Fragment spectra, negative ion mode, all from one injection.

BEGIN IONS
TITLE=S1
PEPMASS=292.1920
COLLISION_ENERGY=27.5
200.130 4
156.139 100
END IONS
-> Likely Nonivamide, CCCCCCCCC(=O)NCc1ccc(O)c(OC)c1 (C17H27NO3, [M-H]-). Class: Phenols.
Candidates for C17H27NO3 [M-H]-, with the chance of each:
0.73 Nonivamide, CCCCCCCCC(=O)NCc1ccc(O)c(OC)c1
0.16 Nordihydrocapsaicin, COc1cc(CNC(=O)CCCCCC(C)C)ccc1O
0.11 not listed

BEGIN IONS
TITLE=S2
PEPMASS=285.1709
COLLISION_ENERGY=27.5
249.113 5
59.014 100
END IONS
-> C15H25O5-; most likely C15H26O5 as [M-H]-. No structure assigned.

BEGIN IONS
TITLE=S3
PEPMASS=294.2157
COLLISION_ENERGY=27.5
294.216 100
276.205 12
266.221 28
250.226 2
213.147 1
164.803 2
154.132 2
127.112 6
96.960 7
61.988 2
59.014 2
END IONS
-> Mass differences fit H2O to 276.205, CO to 266.221. Low-mass fragments fit 59.014 C2H3O2-.

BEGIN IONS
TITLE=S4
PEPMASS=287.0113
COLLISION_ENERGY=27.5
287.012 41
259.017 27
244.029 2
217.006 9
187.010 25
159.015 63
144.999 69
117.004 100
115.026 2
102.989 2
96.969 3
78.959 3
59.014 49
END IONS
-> Mass differences fit CO to 259.017. Low-mass fragments fit 59.014 C2H3O2-.

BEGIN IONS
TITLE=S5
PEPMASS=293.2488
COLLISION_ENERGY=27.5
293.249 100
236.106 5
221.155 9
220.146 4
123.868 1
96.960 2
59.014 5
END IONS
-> Tentative composition C19H33O2-.

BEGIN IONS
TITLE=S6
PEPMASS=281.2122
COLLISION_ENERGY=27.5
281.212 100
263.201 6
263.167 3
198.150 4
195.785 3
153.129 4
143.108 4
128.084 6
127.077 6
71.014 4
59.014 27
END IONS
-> A weak lead: FA 17:2;O, C17H30O3, [M-H]-.

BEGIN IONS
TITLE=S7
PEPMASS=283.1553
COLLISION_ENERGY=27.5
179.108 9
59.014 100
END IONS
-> C15H23O5-; most likely C15H24O5 as [M-H]-. No structure assigned.

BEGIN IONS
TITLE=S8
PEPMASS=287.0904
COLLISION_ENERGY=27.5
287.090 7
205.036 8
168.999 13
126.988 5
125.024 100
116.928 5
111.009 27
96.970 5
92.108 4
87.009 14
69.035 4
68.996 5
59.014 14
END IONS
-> Low-mass fragments fit 125.024 C6H5O3-, 111.009 C5H3O3-, 87.009 C3H3O3-, 59.014 C2H3O2-. Candidate ion formulas, none certain: C9H20O8P- (score 0.87, explains 85%).

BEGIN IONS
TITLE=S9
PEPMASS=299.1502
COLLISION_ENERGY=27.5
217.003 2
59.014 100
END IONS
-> C15H23O6-; most likely C15H24O6 as [M-H]-. No structure assigned.

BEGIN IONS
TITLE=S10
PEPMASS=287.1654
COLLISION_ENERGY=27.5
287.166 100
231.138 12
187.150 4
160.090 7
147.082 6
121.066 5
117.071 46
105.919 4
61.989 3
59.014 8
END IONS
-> A weak lead: FA 18:6;O, C18H24O3, [M-H]-.

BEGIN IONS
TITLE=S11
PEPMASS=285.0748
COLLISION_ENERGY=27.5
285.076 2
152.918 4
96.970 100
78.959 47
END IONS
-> Tentative composition C9H18O8P-.
Candidates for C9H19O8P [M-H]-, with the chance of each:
0.37 CCCC1OC(COP(=O)(O)O)C(O)C(O)C1O
0.05 COP(=O)(CC1OC(CO)C(O)C(O)C1O)OC
0.04 CCC(O)COP(=O)(O)OCC(O)COC(C)=O
0.03 CC(C)C1OC(COP(=O)(O)O)C(O)C(O)C1O
0.51 not listed

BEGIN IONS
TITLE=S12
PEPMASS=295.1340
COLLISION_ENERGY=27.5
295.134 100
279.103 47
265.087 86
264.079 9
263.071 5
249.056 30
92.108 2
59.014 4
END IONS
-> C19H19O3-; most likely C19H20O3 as [M-H]-. No structure assigned.

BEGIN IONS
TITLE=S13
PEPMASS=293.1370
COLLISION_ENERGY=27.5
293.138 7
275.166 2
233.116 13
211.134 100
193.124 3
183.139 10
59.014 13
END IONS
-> Mass differences fit C2H4O2 to 233.116. Low-mass fragments fit 59.014 C2H3O2-. Candidate ion formulas, none certain: C14H20F3O3- (score 0.24, explains 94%).

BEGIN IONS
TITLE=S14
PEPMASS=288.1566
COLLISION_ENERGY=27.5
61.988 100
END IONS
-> Tentative composition C12H22N3O5-.

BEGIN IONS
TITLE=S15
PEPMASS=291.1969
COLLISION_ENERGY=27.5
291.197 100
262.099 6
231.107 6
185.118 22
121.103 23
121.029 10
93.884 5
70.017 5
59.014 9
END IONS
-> Tentative composition C18H27O3-.

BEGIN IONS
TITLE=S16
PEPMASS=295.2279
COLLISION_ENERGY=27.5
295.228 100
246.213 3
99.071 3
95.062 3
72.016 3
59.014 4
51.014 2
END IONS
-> Tentative composition C18H31O3-.

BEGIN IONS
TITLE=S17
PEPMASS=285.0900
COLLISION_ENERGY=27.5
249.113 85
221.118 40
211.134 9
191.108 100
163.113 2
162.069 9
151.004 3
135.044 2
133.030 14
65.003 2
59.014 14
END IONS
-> Mass differences fit HCl to 249.113. Tentative composition C14H18ClO4-.

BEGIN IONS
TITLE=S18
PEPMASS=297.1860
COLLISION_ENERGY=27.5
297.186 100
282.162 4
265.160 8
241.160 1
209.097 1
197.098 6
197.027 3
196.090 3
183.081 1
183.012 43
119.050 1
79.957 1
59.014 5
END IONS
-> Mass differences fit CH4O to 265.160. Tentative composition C20H25O2-.

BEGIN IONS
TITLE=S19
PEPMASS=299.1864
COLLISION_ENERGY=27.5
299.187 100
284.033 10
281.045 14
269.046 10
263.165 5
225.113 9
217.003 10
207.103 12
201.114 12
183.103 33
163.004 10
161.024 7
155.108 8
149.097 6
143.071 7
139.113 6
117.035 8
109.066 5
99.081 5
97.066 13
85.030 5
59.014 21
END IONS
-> Mass differences fit 2 H2O to 263.165. A weak lead: FA 16:2;O3, C16H28O5, [M-H]-.

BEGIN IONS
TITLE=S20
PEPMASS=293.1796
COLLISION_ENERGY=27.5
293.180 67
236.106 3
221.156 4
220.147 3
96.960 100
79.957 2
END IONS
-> Tentatively Myristyl sulfate, CCCCCCCCCCCCCCOS(=O)(=O)O or a related isomer (C14H30O4S, [M-H]-). Class: Organic sulfuric acids and derivatives.
Candidates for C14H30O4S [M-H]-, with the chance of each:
0.51 Myristyl sulfate, CCCCCCCCCCCCCCOS(=O)(=O)O
0.11 sodium-tetradecyl-sulfate, CCCCC(CC)CCC(CC(C)C)OS(=O)(=O)O
0.38 not listed

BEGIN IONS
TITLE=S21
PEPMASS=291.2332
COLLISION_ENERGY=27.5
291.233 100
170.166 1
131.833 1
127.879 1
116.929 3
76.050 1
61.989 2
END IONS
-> Tentative composition C19H31O2-.

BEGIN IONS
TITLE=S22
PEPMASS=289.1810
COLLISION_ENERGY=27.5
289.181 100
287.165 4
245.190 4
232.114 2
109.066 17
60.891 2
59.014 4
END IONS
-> C18H25O3-; most likely C18H26O3 as [M-H]-. No structure assigned.
Candidates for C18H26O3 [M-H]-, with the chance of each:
0.11 CCC1C2CCC3=CC(=O)CCC3C2CCC1(C)C(=O)O
0.89 not listed

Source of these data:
Organism listed for the study: Cycas revoluta
Acquired on: Q Exactive
Title: Reference metabolome of Cycas revoluta, several tissues, redundant spectra removed
